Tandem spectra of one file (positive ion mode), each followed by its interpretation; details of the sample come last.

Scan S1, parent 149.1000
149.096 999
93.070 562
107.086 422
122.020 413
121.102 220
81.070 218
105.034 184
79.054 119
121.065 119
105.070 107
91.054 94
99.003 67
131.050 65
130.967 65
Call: Unassigned. Retention 3.8 min.

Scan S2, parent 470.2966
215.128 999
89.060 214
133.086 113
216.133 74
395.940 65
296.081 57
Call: Ion C21H44NO10+, likely [M+NH4]+ of C21H40O10; structure open. This scan alone may not settle the call. Confidence 0.90. Retention 3.9 min.
Candidates for C21H40O10 [M+NH4]+, with the chance of each: O=C(O)CCCCCCCC(=O)OCCOCCOCCOCCOCCOCCO (in silico) 17% | not listed 83%
Peak formulas, by exact mass: m/z 215.128 C11H19O4+ | m/z 133.086 C6H13O3+ | m/z 89.060 C4H9O2+

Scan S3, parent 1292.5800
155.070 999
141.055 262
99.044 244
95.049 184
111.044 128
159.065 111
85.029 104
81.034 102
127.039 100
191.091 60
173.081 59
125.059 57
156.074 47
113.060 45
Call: By mass alone: 173.081 C8H13O4+, 155.070 C8H11O3+, 141.055 C7H9O3+, 127.039 C6H7O3+, 111.044 C6H7O2+, 99.044 C5H7O2+, 95.049 C6H7O+, 85.029 C4H5O2+, 81.034 C5H5O+. Retention 4.9 min.

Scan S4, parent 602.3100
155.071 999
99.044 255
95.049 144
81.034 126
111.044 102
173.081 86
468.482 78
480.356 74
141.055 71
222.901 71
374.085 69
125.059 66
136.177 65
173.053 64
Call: By mass alone: 155.071 C8H11O3+, 141.055 C7H9O3+, 111.044 C6H7O2+, 99.044 C5H7O2+, 95.049 C6H7O+, 81.034 C5H5O+. Retention 4.4 min.

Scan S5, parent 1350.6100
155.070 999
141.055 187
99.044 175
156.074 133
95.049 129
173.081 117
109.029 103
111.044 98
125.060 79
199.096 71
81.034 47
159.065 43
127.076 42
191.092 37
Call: By mass alone: 173.081 C8H13O4+, 155.070 C8H11O3+, 141.055 C7H9O3+, 125.060 C7H9O2+, 111.044 C6H7O2+, 109.029 C6H5O2+, 99.044 C5H7O2+, 95.049 C6H7O+. Retention 5.0 min.

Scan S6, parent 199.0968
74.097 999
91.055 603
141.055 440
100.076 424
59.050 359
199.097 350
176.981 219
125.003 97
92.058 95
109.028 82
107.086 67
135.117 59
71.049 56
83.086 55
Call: Ion C10H15O4+, likely [M+H]+ of C10H14O4; structure open. Retention 3.6 min.

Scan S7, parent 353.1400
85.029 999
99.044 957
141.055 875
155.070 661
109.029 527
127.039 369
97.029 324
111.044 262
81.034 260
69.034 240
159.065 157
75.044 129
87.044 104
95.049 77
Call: By mass alone: 159.065 C7H11O4+, 155.070 C8H11O3+, 141.055 C7H9O3+, 127.039 C6H7O3+, 111.044 C6H7O2+, 109.029 C6H5O2+, 99.044 C5H7O2+, 97.029 C5H5O2+, 95.049 C6H7O+, 87.044 C4H7O2+, 85.029 C4H5O2+, 81.034 C5H5O+, 75.044 C3H7O2+, 69.034 C4H5O+. Candidate ion formulas, none certain: C21H21O5+, score 0.32. Retention 4.5 min.

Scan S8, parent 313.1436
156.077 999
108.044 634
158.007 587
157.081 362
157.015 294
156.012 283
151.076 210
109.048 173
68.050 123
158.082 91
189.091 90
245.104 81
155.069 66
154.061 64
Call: Ion formula probably C19H21O4+. Another ion of the same compound would help confirm this. Retention 3.6 min.

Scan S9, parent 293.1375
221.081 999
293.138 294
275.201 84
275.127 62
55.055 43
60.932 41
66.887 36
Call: Ion formula probably C16H21O5+. This scan alone may not settle the call. Confidence 0.62. Retention 3.8 min.
Peak formulas, by exact mass: m/z 293.138 C16H21O5+ precursor | m/z 221.081 C12H13O4+ (C4H8O lost) | m/z 55.055 C4H7+

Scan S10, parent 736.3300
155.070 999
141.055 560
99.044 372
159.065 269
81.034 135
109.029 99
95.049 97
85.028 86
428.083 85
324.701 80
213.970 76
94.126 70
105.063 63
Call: By mass alone: 159.065 C7H11O4+, 155.070 C8H11O3+, 141.055 C7H9O3+, 109.029 C6H5O2+, 99.044 C5H7O2+, 95.049 C6H7O+, 85.028 C4H5O2+, 81.034 C5H5O+. Candidate ion formulas, none certain: C38H51NNaO12+, score 0.10. Retention 4.4 min.

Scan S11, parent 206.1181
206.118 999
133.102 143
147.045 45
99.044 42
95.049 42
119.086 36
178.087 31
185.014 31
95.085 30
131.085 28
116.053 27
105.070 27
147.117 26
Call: Ion formula probably C12H16NO2+. Confidence 0.87. Retention 3.9 min.
Peak formulas, by exact mass: m/z 206.118 C12H16NO2+ precursor | m/z 178.087 C10H12NO2+ (C2H4 lost) | m/z 147.117 C11H15+ (CHNO2 lost) | m/z 147.045 C9H7O2+ (C3H9N lost) | m/z 133.102 C10H13+ (C2H3NO2 lost) | m/z 131.085 C10H11+ (C2H5NO2 lost) | m/z 119.086 C9H11+ (C3H5NO2 lost) | m/z 105.070 C8H9+ (C4H7NO2 lost) | m/z 99.044 C5H7O2+ (C7H9N lost) | m/z 95.085 C7H11+ (C5H5NO2 lost) | m/z 95.049 C6H7O+ (C6H9NO lost)

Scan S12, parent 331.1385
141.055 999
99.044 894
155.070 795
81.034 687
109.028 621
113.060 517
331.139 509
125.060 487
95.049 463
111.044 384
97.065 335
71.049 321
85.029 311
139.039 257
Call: Ion formula probably C15H23O8+. Confidence 0.59. Retention 4.5 min.
Peak formulas, by exact mass: m/z 331.139 C15H23O8+ precursor | m/z 155.070 C8H11O3+ (C7H12O5 lost) | m/z 141.055 C7H9O3+ (C8H14O5 lost) | m/z 139.039 C7H7O3+ (C8H16O5 lost) | m/z 125.060 C7H9O2+ | m/z 113.060 C6H9O2+ | m/z 111.044 C6H7O2+ | m/z 109.028 C6H5O2+ | m/z 99.044 C5H7O2+ | m/z 97.065 C6H9O+ | m/z 95.049 C6H7O+ | m/z 85.029 C4H5O2+ | m/z 81.034 C5H5O+ | m/z 71.049 C4H7O+

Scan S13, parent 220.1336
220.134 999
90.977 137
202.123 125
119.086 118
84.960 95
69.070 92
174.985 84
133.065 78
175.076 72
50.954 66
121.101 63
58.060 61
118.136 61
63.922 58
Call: Ion formula probably C13H18NO2+. Retention 3.8 min.

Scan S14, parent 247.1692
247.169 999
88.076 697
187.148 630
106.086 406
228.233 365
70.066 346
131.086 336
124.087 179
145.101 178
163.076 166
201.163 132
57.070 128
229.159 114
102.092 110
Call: Precursor loses H2O to 229.159, CH2O2 to 201.163, C2H4O2 to 187.148. By mass alone: 145.101 C11H13+, 131.086 C10H11+, 70.066 C4H8N+, 57.070 C4H9+. Retention 4.3 min.

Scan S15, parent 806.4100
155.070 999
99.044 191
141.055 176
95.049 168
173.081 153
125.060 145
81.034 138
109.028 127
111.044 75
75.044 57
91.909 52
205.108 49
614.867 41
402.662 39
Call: By mass alone: 155.070 C8H11O3+, 141.055 C7H9O3+, 125.060 C7H9O2+, 111.044 C6H7O2+, 109.028 C6H5O2+, 99.044 C5H7O2+, 95.049 C6H7O+, 81.034 C5H5O+, 75.044 C3H7O2+. Retention 5.0 min.

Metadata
Source: Homo sapiens
Instrument: Q Exactive
Preparation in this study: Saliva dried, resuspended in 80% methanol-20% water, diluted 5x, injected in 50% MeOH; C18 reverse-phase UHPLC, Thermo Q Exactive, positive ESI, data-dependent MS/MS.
Time: waking
Extract: 80% methanol
Material: saliva
Project: SEED - Saliva Dataset
